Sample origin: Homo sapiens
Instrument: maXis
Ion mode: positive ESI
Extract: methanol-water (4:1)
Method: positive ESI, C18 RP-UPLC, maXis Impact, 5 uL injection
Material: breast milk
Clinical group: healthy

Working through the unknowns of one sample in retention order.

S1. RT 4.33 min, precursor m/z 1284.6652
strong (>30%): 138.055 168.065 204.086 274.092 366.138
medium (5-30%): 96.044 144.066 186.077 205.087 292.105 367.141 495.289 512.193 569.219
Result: Small ions: 168.065 C8H10NO3+, 144.066 C6H10NO3+, 138.055 C7H8NO2+, 96.044 C5H6NO+. No confident formula. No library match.

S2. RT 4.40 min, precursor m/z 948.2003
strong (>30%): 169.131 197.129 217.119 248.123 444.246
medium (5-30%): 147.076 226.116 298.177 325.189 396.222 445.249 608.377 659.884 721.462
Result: Ion formula probably C31H49N7O19P3S+.
Peak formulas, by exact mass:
m/z 147.076 C5H11N2O3+
m/z 197.129 C10H17N2O2+

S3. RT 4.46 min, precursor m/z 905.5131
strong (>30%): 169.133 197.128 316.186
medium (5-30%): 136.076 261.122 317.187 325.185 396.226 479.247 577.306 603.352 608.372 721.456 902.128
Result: Small ions: 169.133 C9H17N2O+, 136.076 C8H10NO+. No confident formula. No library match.

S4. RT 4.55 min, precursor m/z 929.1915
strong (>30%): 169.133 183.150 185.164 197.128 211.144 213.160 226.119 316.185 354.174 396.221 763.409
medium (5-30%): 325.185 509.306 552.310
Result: Ion formula probably C27H48N8O20P3S+.
Ranked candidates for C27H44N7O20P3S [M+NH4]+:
0.16 3-Hydroxy-3-methylglutaryl-CoA, CC(O)(CC(=O)O)CC(=O)SCCNC(=O)CCNC(=O)C(O)C(C)(C)COP(=O)(O)OP(=O)(O)OCC1OC(n2cnc3c(N)ncnc32)C(O)C1OP(=O)(O)O
0.84 something else
Peak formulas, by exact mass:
m/z 185.164 C10H21N2O+
m/z 213.160 C11H21N2O2+

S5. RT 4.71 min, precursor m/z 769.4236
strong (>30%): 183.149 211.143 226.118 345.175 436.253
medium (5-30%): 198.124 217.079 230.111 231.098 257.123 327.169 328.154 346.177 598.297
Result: No confident formula. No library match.

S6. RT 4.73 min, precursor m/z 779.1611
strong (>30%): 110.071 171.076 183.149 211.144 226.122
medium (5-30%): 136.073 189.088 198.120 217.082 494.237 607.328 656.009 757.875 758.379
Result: Small ions: 110.071 C5H8N3+. No confident formula. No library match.

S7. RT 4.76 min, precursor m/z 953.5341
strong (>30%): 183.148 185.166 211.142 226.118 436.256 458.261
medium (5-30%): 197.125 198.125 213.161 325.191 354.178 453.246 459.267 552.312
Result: No confident formula. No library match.

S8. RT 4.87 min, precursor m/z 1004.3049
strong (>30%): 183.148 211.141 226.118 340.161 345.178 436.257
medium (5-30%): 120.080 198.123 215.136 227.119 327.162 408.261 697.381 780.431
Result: Small ions: 120.080 C8H10N+. No confident formula. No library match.

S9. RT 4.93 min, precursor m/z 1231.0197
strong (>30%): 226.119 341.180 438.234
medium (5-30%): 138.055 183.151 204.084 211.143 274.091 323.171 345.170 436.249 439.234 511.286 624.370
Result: Small ions: 138.055 C7H8NO2+. No confident formula. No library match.

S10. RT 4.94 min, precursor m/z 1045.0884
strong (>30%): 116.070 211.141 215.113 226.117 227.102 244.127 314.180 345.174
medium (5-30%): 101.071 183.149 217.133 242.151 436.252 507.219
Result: Small ions: 101.071 C4H9N2O+. No confident formula. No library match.

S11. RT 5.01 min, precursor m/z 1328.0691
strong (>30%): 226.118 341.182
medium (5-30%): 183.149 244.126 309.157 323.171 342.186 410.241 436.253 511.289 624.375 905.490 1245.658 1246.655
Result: No confident formula. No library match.

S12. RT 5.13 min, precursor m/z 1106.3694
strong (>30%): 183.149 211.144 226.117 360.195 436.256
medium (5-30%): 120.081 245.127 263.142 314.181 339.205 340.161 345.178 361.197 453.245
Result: Small ions: 120.081 C8H10N+. No confident formula. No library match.
